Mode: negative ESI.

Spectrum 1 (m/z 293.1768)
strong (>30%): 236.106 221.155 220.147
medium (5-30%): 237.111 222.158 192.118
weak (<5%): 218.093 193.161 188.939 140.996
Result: [M-H]- of C17H26O4; a weak lead is CC(C)(C)C1=CC(O)(CCC(=O)O)C=C(C(C)(C)C)C1=O or something close to it. Class: Prenol lipids. Eluted at 328 s.
Peak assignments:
236.106 C13H16O4-•
221.155 C14H21O2- (C3H4O2 lost)
220.147 C14H20O2-•
Chance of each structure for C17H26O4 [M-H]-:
CC(C)(C)C1=CC(O)(CCC(=O)O)C=C(C(C)(C)C)C1=O (44%)
2-(3,5-ditert-butyl-4-hydroxyphenoxy)propanoic acid, CC(Oc1cc(C(C)(C)C)c(O)c(C(C)(C)C)c1)C(=O)O (10%)
none of these (46%)

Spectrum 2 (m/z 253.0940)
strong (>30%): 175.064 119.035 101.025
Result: C9H17O8-; most likely C7H14O6 as [M+CH3COO]-. No structure assigned. Eluted at 29 s.
Peak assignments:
119.035 C4H7O4- (C5H10O4 lost)
101.025 C4H5O3- (C5H12O5 lost)

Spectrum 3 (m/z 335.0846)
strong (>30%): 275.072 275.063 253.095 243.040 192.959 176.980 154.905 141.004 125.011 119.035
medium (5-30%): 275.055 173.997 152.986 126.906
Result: Precursor loses C2H4O2 to 275.063. Formula candidates: C10H15N4O9- (48% of fragment height). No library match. The spectrum may be mixed. Eluted at 33 s.

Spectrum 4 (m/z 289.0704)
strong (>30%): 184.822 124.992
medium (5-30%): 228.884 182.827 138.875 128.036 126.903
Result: The ion is C9H18ClO8-. This ion alone may not settle the call. Much of the strong signal is not assigned to this ion. Eluted at 27 s.

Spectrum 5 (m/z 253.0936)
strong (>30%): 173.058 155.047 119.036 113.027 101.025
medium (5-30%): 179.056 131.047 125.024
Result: Tentative composition C9H17O8-. Much of the strong signal is not assigned to this ion. Eluted at 25 s.

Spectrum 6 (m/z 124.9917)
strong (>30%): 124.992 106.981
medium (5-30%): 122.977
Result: C2H5O4S-; most likely C2H6O4S as [M-H]-. No structure assigned. Eluted at 24 s.
Peak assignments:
124.992 precursor
106.981 C2H3O3S- (H2O lost)
Chance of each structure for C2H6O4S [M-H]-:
Isethionic acid, O=S(=O)(O)CCO (50%)
1-hydroxyethane-1-sulfonic acid, CC(O)S(=O)(=O)O (5%)
none of these (45%)

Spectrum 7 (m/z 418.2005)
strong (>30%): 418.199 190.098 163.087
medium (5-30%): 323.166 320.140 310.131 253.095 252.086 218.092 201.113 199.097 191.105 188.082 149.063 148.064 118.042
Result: C22H24N7O2-; most likely C22H25N7O2 as [M-H]-. No structure assigned. Eluted at 326 s.
Peak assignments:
418.199 precursor
320.140 C19H18N3O2- (C3H6N4 lost)
310.131 C16H16N5O2- (C6H8N2 lost)
191.105 C8H11N6-
190.098 C10H12N3O-
188.082 C8H8N6-•
163.087 C9H11N2O-
148.064 C6H6N5-
118.042 C6H4N3-

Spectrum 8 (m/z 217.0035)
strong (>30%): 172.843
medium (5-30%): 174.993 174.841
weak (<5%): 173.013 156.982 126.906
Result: Likely inorganic or metal-containing ion. Eluted at 33 s.

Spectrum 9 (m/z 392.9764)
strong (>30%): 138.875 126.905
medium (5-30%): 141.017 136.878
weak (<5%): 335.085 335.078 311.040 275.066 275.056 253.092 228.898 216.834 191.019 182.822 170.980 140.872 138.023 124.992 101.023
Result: Likely inorganic or metal-containing ion. Eluted at 29 s.

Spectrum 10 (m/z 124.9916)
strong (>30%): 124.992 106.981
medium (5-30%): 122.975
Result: C2H5O4S-; most likely C2H6O4S as [M-H]-. No structure assigned. Eluted at 25 s.
Peak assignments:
124.992 precursor
106.981 C2H3O3S- (H2O lost)
Chance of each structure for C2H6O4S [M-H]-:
Isethionic acid, O=S(=O)(O)CCO (50%)
1-hydroxyethane-1-sulfonic acid, CC(O)S(=O)(=O)O (5%)
none of these (45%)

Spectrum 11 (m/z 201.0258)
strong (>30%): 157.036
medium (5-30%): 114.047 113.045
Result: Tentative composition C5H5N4O5-. A better scan would help confirm this. Eluted at 40 s.
Peak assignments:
157.036 C4H5N4O3- (CO2 lost)

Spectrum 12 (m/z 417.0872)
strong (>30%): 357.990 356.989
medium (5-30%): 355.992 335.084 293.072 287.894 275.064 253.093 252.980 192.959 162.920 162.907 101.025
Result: Likely inorganic or metal-containing ion. Eluted at 33 s.

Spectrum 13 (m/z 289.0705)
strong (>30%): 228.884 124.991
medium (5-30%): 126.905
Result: Tentative composition C9H18ClO8-. This ion alone may not settle the call. Much of the strong signal is not assigned to this ion. Eluted at 29 s.

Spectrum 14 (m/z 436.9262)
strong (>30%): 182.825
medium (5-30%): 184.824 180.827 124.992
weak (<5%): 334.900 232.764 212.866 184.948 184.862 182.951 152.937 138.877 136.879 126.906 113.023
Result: Likely inorganic or metal-containing ion. Eluted at 29 s.

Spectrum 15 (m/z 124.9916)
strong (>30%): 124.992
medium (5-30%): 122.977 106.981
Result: C2H5O4S-; most likely C2H6O4S as [M-H]-. No structure assigned. Eluted at 27 s.
Peak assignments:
124.992 precursor
106.981 C2H3O3S- (H2O lost)
Chance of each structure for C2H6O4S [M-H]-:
Isethionic acid, O=S(=O)(O)CCO (50%)
1-hydroxyethane-1-sulfonic acid, CC(O)S(=O)(=O)O (5%)
none of these (45%)

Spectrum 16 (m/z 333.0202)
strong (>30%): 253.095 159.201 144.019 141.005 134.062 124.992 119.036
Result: Tentative composition C9H18BrO8-. A better scan would help confirm this. Much of the strong signal is not assigned to this ion. Eluted at 31 s.

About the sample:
Sample origin: Asparagopsis taxiformis
Acquired on: Bruker timsTOF
Sampling year: 2023
Material: gametophyte thalli
Time: Spring
Sample: temp: 22; sample source: sample
Data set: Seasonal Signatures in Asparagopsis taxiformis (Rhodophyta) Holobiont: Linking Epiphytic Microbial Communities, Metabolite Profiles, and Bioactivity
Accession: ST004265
